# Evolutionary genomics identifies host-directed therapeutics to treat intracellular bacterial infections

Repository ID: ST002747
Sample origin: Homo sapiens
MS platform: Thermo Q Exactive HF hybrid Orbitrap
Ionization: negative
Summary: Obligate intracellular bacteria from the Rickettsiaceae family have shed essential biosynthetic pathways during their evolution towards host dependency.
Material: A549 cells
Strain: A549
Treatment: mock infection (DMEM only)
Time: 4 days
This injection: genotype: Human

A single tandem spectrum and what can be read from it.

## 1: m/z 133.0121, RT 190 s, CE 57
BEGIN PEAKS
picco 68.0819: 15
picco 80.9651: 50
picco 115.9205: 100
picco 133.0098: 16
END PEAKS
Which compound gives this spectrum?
Reads as inorganic or metal-containing ion. A better scan would help confirm this. The spectrum may be mixed.
